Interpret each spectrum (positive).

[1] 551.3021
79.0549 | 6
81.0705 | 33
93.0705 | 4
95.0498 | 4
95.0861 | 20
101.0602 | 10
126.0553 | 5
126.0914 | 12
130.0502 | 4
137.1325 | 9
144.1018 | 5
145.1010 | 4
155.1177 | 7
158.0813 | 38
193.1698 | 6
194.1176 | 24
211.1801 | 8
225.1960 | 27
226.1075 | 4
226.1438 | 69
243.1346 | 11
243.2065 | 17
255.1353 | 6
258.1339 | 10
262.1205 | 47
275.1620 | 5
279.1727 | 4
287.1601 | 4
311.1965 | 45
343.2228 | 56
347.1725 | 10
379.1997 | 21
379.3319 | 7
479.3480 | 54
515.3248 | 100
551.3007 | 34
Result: Fragments with one fitting formula: 158.0813 C7H12NO3+, 137.1325 C10H17+, 126.0914 C7H12NO+, 126.0553 C6H8NO2+, 101.0602 C5H9O2+, 95.0861 C7H11+, 81.0705 C6H9+, 79.0549 C6H7+. Formula: undetermined. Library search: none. Elutes at 563 s.

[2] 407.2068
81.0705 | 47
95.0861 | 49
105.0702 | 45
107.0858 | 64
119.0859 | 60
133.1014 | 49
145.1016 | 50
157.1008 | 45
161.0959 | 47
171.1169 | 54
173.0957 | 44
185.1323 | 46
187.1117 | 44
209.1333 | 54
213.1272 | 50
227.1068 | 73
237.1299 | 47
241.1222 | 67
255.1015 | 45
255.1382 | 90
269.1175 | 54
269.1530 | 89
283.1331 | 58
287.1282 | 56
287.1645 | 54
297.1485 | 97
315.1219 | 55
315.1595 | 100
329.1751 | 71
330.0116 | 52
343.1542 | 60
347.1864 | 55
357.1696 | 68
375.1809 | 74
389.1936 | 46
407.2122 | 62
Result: Likely formula C22H30O7 ([M+H]+, ion C22H31O7+). Estimated probability 0.85. Elutes at 567 s.
Peaks: 81.0705: C6H9+; 95.0861: C7H11+; 105.0702: C8H9+; 107.0858: C8H11+; 119.0859: C9H11+; 133.1014: C10H13+; 145.1016: C11H13+; 157.1008: C12H13+; 161.0959: C11H13O+; 171.1169: C13H15+; 173.0957: C12H13O+; 185.1323: C14H17+; 187.1117: C13H15O+; 209.1333: C16H17+; 213.1272: C15H17O+; 227.1068: C15H15O2+; 241.1222: C16H17O2+; 255.1382: C17H19O2+; 287.1282: C17H19O4+; 287.1645: C18H23O3+; 297.1485: C19H21O3+; 315.1595: C19H23O4+; 329.1751: C20H25O4+; 343.1542: C20H23O5+; 347.1864: C20H27O5+; 357.1696: C21H25O5+; 375.1809: C21H27O6+; 407.2122: C22H31O7+ (precursor)

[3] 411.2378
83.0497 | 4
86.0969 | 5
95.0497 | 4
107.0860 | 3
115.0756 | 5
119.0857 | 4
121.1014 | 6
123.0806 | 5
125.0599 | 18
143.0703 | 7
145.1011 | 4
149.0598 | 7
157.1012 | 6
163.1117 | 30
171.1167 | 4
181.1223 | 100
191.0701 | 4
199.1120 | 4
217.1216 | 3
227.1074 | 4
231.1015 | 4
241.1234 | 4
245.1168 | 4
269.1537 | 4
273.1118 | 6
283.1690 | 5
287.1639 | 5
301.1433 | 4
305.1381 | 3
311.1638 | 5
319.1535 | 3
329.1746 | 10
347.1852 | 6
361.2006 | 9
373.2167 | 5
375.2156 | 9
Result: Likely formula C22H34O7 ([M+H]+, ion C22H35O7+). Estimated probability 0.90. Elutes at 555 s.
Peaks: 83.0497: C5H7O+; 115.0756: C6H11O2+; 119.0857: C9H11+; 121.1014: C9H13+; 123.0806: C8H11O+; 125.0599: C7H9O2+; 143.0703: C7H11O3+; 145.1011: C11H13+; 149.0598: C9H9O2+; 157.1012: C12H13+; 163.1117: C11H15O+; 171.1167: C13H15+; 181.1223: C11H17O2+; 191.0701: C11H11O3+; 199.1120: C14H15O+; 329.1746: C20H25O4+; 347.1852: C20H27O5+

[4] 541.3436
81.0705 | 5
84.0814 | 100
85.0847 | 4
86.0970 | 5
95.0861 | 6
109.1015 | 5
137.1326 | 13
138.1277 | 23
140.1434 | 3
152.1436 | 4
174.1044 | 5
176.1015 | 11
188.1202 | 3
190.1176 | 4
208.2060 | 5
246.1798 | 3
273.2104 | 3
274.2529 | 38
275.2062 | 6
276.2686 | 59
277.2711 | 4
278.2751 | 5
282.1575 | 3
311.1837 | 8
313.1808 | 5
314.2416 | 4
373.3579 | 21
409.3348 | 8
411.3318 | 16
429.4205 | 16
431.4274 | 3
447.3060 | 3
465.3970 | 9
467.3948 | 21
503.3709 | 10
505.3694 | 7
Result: Fragments with one fitting formula: 138.1277 C9H16N+, 137.1326 C10H17+, 109.1015 C8H13+, 95.0861 C7H11+, 86.0970 C5H12N+, 84.0814 C5H10N+. Possible markers: 84.0814 (lysine or pipecolate immonium). Formula: undetermined. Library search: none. Elutes at 556 s.

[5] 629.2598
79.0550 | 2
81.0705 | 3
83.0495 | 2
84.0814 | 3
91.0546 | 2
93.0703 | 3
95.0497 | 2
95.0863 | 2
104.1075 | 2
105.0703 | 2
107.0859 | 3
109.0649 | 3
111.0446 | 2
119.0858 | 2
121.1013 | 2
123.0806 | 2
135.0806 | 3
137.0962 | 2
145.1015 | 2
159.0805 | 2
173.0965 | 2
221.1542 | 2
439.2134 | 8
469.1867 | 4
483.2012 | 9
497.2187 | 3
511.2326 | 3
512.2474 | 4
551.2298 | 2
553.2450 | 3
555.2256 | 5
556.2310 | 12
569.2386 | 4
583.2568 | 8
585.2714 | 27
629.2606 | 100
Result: Likely formula C34H36N4O8 ([M+H]+, ion C34H37N4O8+). Estimated probability 0.80. Elutes at 568 s.
Peaks: 79.0550: C6H7+; 81.0705: C6H9+; 83.0495: C5H7O+; 84.0814: C5H10N+; 91.0546: C7H7+; 93.0703: C7H9+; 95.0497: C6H7O+; 95.0863: C7H11+; 104.1075: C5H14NO+; 105.0703: C8H9+; 107.0859: C8H11+; 109.0649: C7H9O+; 111.0446: C6H7O2+; 119.0858: C9H11+; 121.1013: C9H13+; 123.0806: C8H11O+; 135.0806: C9H11O+; 137.0962: C9H13O+; 145.1015: C11H13+; 159.0805: C11H11O+; 173.0965: C12H13O+; 221.1542: C14H21O2+; 469.1867: C26H29O8+; 551.2298: C32H31N4O5+; 553.2450: C32H33N4O5+; 555.2256: C31H31N4O6+; 583.2568: C33H35N4O6+; 585.2714: C33H37N4O6+; 629.2606: C34H37N4O8+ (precursor)

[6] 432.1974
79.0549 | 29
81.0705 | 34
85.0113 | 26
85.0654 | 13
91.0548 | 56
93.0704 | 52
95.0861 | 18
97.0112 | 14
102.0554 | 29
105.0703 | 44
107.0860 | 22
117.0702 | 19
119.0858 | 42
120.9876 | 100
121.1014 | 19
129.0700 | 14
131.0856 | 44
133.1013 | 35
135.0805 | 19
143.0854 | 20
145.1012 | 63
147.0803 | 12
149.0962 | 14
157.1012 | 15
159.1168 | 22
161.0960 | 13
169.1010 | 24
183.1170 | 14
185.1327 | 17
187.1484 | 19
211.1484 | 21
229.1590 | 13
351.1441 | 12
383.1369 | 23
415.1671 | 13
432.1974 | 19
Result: Ion formula probably C21H31NNaO7+. Another ion of the same compound would help confirm this. Estimated probability 0.80. Elutes at 555 s.
Peaks: 79.0549: C6H7+; 81.0705: C6H9+; 85.0654: C5H9O+; 91.0548: C7H7+; 93.0704: C7H9+; 95.0861: C7H11+; 102.0554: C4H8NO2+; 105.0703: C8H9+; 107.0860: C8H11+; 117.0702: C9H9+; 119.0858: C9H11+; 121.1014: C9H13+; 129.0700: C10H9+; 131.0856: C10H11+; 133.1013: C10H13+; 135.0805: C9H11O+; 143.0854: C11H11+; 145.1012: C11H13+; 147.0803: C10H11O+; 149.0962: C10H13O+; 157.1012: C12H13+; 159.1168: C12H15+; 161.0960: C11H13O+; 169.1010: C13H13+; 183.1170: C14H15+; 185.1327: C14H17+; 187.1484: C14H19+; 211.1484: C16H19+; 229.1590: C16H21O+; 351.1441: C18H23O7+; 432.1974: C21H31NNaO7+ (precursor)

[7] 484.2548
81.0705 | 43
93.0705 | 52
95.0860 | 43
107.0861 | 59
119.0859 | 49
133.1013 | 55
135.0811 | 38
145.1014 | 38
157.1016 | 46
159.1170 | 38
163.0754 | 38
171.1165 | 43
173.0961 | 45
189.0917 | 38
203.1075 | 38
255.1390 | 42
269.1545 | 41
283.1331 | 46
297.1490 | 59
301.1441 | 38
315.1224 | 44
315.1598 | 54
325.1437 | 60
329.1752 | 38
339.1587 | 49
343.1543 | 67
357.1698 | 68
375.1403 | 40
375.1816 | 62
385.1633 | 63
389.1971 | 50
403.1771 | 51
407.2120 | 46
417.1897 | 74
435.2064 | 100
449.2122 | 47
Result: Likely formula C24H34O9 ([M+NH4]+, ion C24H38NO9+). Estimated probability 0.97. Elutes at 568 s.
Peaks: 81.0705: C6H9+; 93.0705: C7H9+; 95.0860: C7H11+; 107.0861: C8H11+; 119.0859: C9H11+; 133.1013: C10H13+; 135.0811: C9H11O+; 145.1014: C11H13+; 157.1016: C12H13+; 159.1170: C12H15+; 163.0754: C10H11O2+; 171.1165: C13H15+; 173.0961: C12H13O+; 189.0917: C12H13O2+; 203.1075: C13H15O2+; 255.1390: C17H19O2+; 357.1698: C21H25O5+; 375.1816: C21H27O6+; 389.1971: C22H29O6+; 403.1771: C22H27O7+

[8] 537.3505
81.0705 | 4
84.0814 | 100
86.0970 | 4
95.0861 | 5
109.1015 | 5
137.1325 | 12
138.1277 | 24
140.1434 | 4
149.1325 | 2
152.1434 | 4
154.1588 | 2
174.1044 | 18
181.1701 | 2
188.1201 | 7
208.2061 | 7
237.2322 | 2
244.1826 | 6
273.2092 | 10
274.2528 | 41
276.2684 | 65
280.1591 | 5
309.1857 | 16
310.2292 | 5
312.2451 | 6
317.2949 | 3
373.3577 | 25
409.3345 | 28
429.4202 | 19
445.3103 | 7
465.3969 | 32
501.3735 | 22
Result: Fragments with one fitting formula: 138.1277 C9H16N+, 137.1325 C10H17+, 109.1015 C8H13+, 95.0861 C7H11+, 84.0814 C5H10N+. Possible markers: 84.0814 (lysine or pipecolate immonium). Formula: undetermined. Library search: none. Elutes at 556 s.

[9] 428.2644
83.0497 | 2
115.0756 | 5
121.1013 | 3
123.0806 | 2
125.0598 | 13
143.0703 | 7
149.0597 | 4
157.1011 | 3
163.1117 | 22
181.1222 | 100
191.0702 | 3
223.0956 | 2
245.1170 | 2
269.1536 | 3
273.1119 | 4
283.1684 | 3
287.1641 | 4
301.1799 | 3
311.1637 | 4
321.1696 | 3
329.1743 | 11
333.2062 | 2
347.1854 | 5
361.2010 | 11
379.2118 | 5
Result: Likely formula C22H34O7 ([M+NH4]+, ion C22H38NO7+). Estimated probability 0.88. Elutes at 555 s.
Peaks: 115.0756: C6H11O2+; 125.0598: C7H9O2+; 143.0703: C7H11O3+; 163.1117: C11H15O+; 181.1222: C11H17O2+; 347.1854: C20H27O5+; 361.2010: C21H29O5+; 379.2118: C21H31O6+

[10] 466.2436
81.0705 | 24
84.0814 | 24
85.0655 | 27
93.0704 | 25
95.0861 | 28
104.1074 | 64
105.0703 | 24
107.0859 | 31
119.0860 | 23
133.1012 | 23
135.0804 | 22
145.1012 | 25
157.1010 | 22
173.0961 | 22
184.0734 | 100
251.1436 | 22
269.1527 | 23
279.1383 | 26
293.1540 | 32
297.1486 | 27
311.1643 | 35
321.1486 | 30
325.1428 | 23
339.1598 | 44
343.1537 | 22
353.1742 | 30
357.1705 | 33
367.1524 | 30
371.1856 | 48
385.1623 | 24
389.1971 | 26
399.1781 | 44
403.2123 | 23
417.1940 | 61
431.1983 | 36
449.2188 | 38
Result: Losses from the precursor: NH3 to 449.2188. Fragments with one fitting formula: 145.1012 C11H13+, 133.1012 C10H13+, 119.0860 C9H11+, 107.0859 C8H11+, 105.0703 C8H9+, 104.1074 C5H14NO+, 95.0861 C7H11+, 93.0704 C7H9+, 85.0655 C5H9O+, 84.0814 C5H10N+, 81.0705 C6H9+. Possible markers: 104.1074 (choline), 84.0814 (lysine or pipecolate immonium). Formula: undetermined. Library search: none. Elutes at 557 s.

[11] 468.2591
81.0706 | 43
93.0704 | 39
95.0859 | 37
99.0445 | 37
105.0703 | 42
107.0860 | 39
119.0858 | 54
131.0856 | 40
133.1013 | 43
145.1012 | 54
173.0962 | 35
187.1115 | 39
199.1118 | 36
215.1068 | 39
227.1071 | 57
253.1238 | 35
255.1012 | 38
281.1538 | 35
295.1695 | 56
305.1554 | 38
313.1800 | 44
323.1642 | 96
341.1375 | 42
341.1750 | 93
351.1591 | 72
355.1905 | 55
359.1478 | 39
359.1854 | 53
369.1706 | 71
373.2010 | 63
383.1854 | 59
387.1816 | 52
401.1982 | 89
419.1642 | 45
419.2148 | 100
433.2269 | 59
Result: Likely formula C24H34O8 ([M+NH4]+, ion C24H38NO8+). Estimated probability 0.98. Elutes at 556 s.
Peaks: 81.0706: C6H9+; 93.0704: C7H9+; 95.0859: C7H11+; 99.0445: C5H7O2+; 105.0703: C8H9+; 107.0860: C8H11+; 119.0858: C9H11+; 131.0856: C10H11+; 133.1013: C10H13+; 145.1012: C11H13+; 173.0962: C12H13O+; 187.1115: C13H15O+; 199.1118: C14H15O+; 215.1068: C14H15O2+; 227.1071: C15H15O2+; 253.1238: C17H17O2+; 305.1554: C21H21O2+; 323.1642: C21H23O3+; 341.1750: C21H25O4+; 351.1591: C22H23O4+; 355.1905: C22H27O4+; 359.1854: C21H27O5+; 369.1706: C22H25O5+; 373.2010: C22H29O5+; 383.1854: C23H27O5+; 387.1816: C22H27O6+; 401.1982: C23H29O6+

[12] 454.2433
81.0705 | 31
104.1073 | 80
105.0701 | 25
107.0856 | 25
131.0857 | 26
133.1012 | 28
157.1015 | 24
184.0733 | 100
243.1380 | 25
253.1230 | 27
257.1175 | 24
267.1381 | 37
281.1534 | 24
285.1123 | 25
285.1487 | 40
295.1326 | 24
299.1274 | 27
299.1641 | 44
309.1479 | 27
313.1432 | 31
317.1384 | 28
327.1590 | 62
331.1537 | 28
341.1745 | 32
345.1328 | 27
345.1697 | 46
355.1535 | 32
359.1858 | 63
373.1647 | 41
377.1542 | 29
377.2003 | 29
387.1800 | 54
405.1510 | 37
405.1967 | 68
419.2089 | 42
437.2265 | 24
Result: Fragments with one fitting formula: 157.1015 C12H13+, 133.1012 C10H13+, 131.0857 C10H11+, 107.0856 C8H11+, 105.0701 C8H9+, 104.1073 C5H14NO+, 81.0705 C6H9+. Possible markers: 104.1073 (choline). Formula: undetermined. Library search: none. Elutes at 553 s.

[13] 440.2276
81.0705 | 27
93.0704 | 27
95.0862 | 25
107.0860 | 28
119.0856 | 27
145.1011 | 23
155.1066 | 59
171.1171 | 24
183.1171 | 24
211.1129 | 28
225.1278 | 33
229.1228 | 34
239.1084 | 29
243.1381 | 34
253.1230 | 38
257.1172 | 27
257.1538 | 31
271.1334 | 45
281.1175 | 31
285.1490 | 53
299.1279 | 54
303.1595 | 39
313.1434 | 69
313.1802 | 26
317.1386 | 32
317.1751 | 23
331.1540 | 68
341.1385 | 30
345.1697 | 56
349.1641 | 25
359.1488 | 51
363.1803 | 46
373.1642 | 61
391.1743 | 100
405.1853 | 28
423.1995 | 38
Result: Likely formula C22H30O8 ([M+NH4]+, ion C22H34NO8+). Estimated probability 0.97. Elutes at 567 s.
Peaks: 81.0705: C6H9+; 93.0704: C7H9+; 95.0862: C7H11+; 107.0860: C8H11+; 119.0856: C9H11+; 145.1011: C11H13+; 155.1066: C9H15O2+; 171.1171: C13H15+; 183.1171: C14H15+; 211.1129: C15H15O+; 225.1278: C16H17O+; 229.1228: C15H17O2+; 243.1381: C16H19O2+; 257.1538: C17H21O2+; 303.1595: C18H23O4+; 313.1434: C19H21O4+; 313.1802: C20H25O3+; 317.1751: C19H25O4+; 331.1540: C19H23O5+; 341.1385: C20H21O5+; 345.1697: C20H25O5+; 359.1488: C20H23O6+; 363.1803: C20H27O6+

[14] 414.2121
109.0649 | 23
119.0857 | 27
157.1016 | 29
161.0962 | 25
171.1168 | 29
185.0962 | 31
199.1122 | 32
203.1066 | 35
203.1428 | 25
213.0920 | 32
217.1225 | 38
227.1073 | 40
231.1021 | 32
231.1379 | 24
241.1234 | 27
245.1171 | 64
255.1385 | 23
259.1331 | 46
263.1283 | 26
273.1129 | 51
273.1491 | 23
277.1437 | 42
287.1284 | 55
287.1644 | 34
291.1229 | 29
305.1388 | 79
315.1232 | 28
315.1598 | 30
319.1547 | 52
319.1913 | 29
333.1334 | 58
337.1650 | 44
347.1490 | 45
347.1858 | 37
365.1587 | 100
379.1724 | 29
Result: Likely formula C20H28O8 ([M+NH4]+, ion C20H32NO8+). Estimated probability 0.97. Elutes at 560 s.
Peaks: 109.0649: C7H9O+; 119.0857: C9H11+; 157.1016: C12H13+; 161.0962: C11H13O+; 171.1168: C13H15+; 185.0962: C13H13O+; 199.1122: C14H15O+; 203.1066: C13H15O2+; 203.1428: C14H19O+; 213.0920: C14H13O2+; 217.1225: C14H17O2+; 227.1073: C15H15O2+; 231.1379: C15H19O2+; 255.1385: C17H19O2+; 263.1283: C15H19O4+; 273.1491: C17H21O3+; 277.1437: C16H21O4+; 287.1284: C17H19O4+; 287.1644: C18H23O3+; 305.1388: C17H21O5+; 315.1232: C18H19O5+; 315.1598: C19H23O4+; 319.1547: C18H23O5+; 319.1913: C19H27O4+; 333.1334: C18H21O6+; 337.1650: C18H25O6+; 347.1490: C19H23O6+

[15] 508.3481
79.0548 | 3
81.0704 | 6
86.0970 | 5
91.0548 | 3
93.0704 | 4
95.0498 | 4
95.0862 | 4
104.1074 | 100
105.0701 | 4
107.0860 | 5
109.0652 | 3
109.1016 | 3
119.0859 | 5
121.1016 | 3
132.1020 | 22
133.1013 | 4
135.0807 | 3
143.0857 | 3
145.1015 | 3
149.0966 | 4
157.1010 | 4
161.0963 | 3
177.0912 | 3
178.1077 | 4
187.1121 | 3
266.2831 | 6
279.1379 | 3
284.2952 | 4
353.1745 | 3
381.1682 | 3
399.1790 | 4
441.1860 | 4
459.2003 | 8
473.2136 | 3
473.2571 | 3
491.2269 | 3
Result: Ranked ion formulas (unconfirmed): C25H50NO9+, score 0.70. If C25H50NO9+: assigned ions: 178.1077 C7H16NO4+, 119.0859 C9H11+, 107.0860 C8H11+, 95.0498 C6H7O+, 93.0704 C7H9+, 81.0704 C6H9+. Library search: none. Elutes at 565 s.

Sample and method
Source given for the study: environmental samples
Acquired on: Q Exactive
Preparation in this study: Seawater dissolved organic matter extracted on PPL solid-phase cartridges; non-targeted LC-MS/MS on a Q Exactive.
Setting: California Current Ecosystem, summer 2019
Extract: PPL solid-phase extraction
Material: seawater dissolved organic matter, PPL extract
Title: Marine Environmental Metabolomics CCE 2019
